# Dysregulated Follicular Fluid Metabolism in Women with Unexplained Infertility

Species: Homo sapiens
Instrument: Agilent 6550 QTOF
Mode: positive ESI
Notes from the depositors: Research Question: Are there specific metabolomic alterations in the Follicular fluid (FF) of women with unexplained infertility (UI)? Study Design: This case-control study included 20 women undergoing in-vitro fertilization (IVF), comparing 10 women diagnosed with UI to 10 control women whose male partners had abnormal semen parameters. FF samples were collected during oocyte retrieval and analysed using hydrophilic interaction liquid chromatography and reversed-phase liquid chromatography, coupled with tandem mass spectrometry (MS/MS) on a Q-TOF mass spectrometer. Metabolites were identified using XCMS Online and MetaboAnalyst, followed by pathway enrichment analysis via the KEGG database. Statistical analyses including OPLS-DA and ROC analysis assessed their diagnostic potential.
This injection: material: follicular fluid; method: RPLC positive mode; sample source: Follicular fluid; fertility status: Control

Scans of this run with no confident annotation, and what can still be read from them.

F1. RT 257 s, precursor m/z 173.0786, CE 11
101.058/31 "C5H9O2+"
109.099/3
111.043/78 "C6H7O2+"
112.047/4
113.963/6
115.074/3
116.992/5
127.077/6
130.071/3
131.929/12
155.068/37 "C8H11O3+"
156.071/3
158.070/6
173.079/100 "precursor"
Result: Tentative composition C8H13O4+. This spectrum alone may not be enough to confirm it.
Possible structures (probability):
  6-(2-hydroxyethoxy)-6-oxohexanoic acid, O=C(O)CCCCC(=O)OCCO as [M+H-H2O]+ (0.07)
  1,4-dioxecane-5,10-dione, O=C1CCCCC(=O)OCCO1 as [M+H]+ (0.06)
  none of these (0.87)

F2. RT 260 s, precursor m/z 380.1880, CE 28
101.058/5 "C5H9O2+"
111.043/24 "C6H7O2+"
129.052/3
155.068/30 "C8H11O3+"
173.078/100 "C8H13O4+"
174.082/5
217.104/28 "C10H17O5+"
Result: [M+NH4]+ of C16H26O9; best candidate, uncertain: O=C(O)CCCCC(=O)OCCOCCOC(=O)CCCCC(=O)O. Likely class: Carboxylic acids and derivatives.
Possible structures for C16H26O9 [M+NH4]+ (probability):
  O=C(O)CCCCC(=O)OCCOCCOC(=O)CCCCC(=O)O (0.62)
  none of these (0.38)

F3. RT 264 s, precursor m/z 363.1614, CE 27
101.059/12 "C5H9O2+"
111.043/32 "C6H7O2+"
112.047/6
127.073/4
155.068/43 "C8H11O3+"
156.072/5
173.079/100 "C8H13O4+"
217.104/12 "C10H17O5+"
Result: [M+H]+ of C16H26O9; best candidate, uncertain: O=C(O)CCCCC(=O)OCCOCCOC(=O)CCCCC(=O)O. Likely class: Carboxylic acids and derivatives.
Possible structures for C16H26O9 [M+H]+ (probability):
  O=C(O)CCCCC(=O)OCCOCCOC(=O)CCCCC(=O)O (0.55)
  none of these (0.45)

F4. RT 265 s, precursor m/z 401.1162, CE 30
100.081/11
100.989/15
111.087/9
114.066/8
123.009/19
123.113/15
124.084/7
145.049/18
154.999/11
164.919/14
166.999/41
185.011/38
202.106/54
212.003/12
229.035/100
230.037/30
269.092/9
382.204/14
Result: Ion formula C16H26KO9+; adduct and structure open. Another ion of the same compound would help confirm this. Much of the strong signal is not assigned to this ion.

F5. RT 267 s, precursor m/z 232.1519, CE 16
107.073/2
128.069/2 "C6H10NO2+"
132.971/3
138.052/34
139.055/11
141.956/4
143.087/4
144.100/37 "C7H14NO2+"
147.017/12
147.926/5
153.076/13 "C8H11NO2+•"
173.079/45 "C8H13O4+"
174.953/5
175.036/4
214.178/5
216.017/4
218.091/4
232.151/100 "precursor"
Result: Tentative composition C11H22NO4+.

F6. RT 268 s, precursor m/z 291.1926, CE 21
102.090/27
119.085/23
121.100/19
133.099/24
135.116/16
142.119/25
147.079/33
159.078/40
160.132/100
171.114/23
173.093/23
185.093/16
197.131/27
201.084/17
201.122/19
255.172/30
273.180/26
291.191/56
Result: Ion formula C18H27O3+; adduct and structure open.

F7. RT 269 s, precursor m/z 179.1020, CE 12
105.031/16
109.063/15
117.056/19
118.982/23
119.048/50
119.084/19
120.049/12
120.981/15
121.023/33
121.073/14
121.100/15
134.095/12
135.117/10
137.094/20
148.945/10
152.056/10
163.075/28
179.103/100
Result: By mass alone: 134.095 C9H12N+. No formula scored well. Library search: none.

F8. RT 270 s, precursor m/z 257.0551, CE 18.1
100.076/7
104.105/10
115.052/15 "C9H7+"
120.950/9
121.062/8
123.116/7
127.011/11
129.068/14 "C10H9+"
131.047/26 "C9H7O+"
131.083/77 "C10H11+"
138.091/8
138.962/18
140.958/16
141.067/50 "C11H9+"
144.055/37 "C10H8O+•"
159.078/100 "C11H11O+"
180.988/8
198.998/30
Result: Tentative composition C11H14O5P+.

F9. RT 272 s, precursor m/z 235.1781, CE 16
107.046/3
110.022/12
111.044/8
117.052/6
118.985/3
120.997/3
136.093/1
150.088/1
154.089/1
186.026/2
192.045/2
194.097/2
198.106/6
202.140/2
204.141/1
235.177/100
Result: No formula scored well. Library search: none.

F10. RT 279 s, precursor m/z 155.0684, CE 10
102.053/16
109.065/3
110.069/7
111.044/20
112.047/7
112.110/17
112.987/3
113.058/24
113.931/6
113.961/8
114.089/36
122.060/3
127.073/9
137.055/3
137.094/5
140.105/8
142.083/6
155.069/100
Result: Tentative composition C8H11O3+. This spectrum alone may not be enough to confirm it.

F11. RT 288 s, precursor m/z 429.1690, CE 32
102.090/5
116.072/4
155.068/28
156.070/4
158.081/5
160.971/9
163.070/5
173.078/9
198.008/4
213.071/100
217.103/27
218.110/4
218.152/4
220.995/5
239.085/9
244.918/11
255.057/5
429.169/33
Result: No formula scored well. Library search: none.

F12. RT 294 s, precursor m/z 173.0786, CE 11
101.058/40 "C5H9O2+"
111.043/74 "C6H7O2+"
111.080/3
112.047/12
113.056/8
114.091/4
124.046/8
127.118/3
128.046/7
128.075/4
130.975/6
131.082/5
131.925/4
132.971/2
155.068/50 "C8H11O3+"
156.070/9
173.079/100 "precursor"
Result: Ion C8H13O4+, likely [M+H]+ of C8H12O4; structure open.
Possible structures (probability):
  6-(2-hydroxyethoxy)-6-oxohexanoic acid, O=C(O)CCCCC(=O)OCCO as [M+H-H2O]+ (0.10)
  1,4-dioxecane-5,10-dione, O=C1CCCCC(=O)OCCO1 as [M+H]+ (0.09)
  none of these (0.81)

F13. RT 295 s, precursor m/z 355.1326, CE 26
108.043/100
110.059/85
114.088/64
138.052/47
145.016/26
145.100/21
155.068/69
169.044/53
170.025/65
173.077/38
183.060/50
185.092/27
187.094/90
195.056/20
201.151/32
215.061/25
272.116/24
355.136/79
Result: By mass alone: 145.100 C11H13+, 110.059 C6H8NO+. No formula scored well. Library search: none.

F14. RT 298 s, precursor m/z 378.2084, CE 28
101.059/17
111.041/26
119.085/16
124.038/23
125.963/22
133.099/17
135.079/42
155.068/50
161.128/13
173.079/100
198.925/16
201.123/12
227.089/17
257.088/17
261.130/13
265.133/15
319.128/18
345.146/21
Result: By mass alone: 135.079 C9H11O+, 133.099 C10H13+, 124.038 C6H6NO2+, 119.085 C9H11+, 101.059 C5H9O2+. No formula scored well. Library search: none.

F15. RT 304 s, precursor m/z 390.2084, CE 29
101.057/16
101.068/6
102.063/5
105.067/7
106.072/7
111.042/19
113.058/6 "C6H9O2+"
119.084/6 "C9H11+"
121.027/4 "C7H5O2+"
121.064/9 "C8H9O+"
123.078/6 "C8H11O+"
127.071/20
148.081/6
155.068/100 "C8H11O3+"
173.078/56 "C8H13O4+"
174.083/7
217.099/6
261.126/7
Result: Tentative composition C18H32NO8+.

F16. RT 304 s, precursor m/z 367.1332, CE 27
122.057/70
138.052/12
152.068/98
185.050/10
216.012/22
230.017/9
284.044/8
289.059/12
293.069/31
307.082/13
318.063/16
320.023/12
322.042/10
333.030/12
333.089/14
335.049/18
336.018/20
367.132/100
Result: Ion formula C16H24NaO8+; adduct and structure open. Another ion of the same compound would help confirm this.

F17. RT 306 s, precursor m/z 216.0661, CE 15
107.072/11 "C7H9N+•"
121.050/3
136.037/3
138.053/100 "C7H8NO2+"
139.055/5
152.069/5 "C8H10NO2+"
153.076/18 "C8H11NO2+•"
155.068/4 "C8H11O3+"
175.014/3
187.012/3
Result: [M+H]+ of C9H13NO3S; best candidate, uncertain: 3,4-dimethoxy-2-(methylsulfinylmethyl)pyridine, COc1ccnc(CS(C)=O)c1OC.
Possible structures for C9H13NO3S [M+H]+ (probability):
  3,4-dimethoxy-2-(methylsulfinylmethyl)pyridine, COc1ccnc(CS(C)=O)c1OC (0.60)
  none of these (0.40)

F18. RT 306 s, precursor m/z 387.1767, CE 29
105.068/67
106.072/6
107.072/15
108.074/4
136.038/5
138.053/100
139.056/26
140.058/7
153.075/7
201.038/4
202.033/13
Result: Ion formula C22H27O6+; adduct and structure open. A better scan would help confirm this.

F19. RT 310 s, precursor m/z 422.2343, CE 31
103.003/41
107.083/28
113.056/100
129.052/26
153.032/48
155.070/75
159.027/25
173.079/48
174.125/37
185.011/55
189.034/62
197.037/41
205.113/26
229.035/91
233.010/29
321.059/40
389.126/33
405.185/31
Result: Tentative composition C19H36NO9+. This spectrum alone may not be enough to confirm it.

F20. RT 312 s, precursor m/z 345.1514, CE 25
101.058/26 "C5H9O2+"
111.043/62 "C6H7O2+"
113.057/9
127.074/12 "C7H11O2+"
137.057/3
155.069/100 "C8H11O3+"
173.079/66 "C8H13O4+"
199.094/4
217.106/15 "C10H17O5+"
345.150/5 "precursor"
Result: Tentative composition C16H25O8+.

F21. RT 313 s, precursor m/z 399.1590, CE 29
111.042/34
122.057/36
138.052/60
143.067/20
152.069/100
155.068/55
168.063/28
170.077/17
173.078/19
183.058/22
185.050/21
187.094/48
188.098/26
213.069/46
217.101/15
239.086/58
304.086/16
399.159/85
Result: Ion formula C17H28NaO9+; adduct and structure open. Another ion of the same compound would help confirm this.

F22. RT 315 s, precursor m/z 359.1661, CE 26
101.057/3
111.043/78 "C6H7O2+"
113.056/11
114.062/3
115.072/18
127.075/28 "C7H11O2+"
135.077/6
143.070/4 "C7H11O3+"
155.068/100 "C8H11O3+"
170.032/3
173.078/9 "C8H13O4+"
173.092/7
187.094/50 "C9H15O4+"
188.094/4
264.073/5
271.165/4
341.041/4
359.163/4 "precursor"
Result: Tentative composition C17H27O8+.

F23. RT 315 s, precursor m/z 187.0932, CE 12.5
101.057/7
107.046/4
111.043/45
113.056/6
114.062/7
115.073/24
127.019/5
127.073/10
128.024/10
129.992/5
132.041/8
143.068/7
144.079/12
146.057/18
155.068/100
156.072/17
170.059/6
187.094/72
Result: Losses from the precursor: CH4O to 155.068. No formula scored well. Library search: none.

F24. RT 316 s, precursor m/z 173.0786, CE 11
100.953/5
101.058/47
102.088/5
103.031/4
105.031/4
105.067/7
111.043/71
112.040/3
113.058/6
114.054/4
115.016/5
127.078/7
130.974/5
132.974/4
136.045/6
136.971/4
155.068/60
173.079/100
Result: Tentative composition C7H10N4Na+. Possibly formed in the source.

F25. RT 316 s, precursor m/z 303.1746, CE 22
102.089/14
107.083/6
108.079/9 "C7H10N+"
109.063/5 "C7H9O+"
123.115/7
136.045/3
136.110/4
138.091/3
144.100/3 "C7H14NO2+"
145.098/3
182.081/4
184.131/4
200.086/3
204.156/3
223.114/4
255.171/3
270.162/3
303.175/100 "precursor"
Result: Tentative composition C11H23N6O4+. This spectrum alone may not be enough to confirm it.
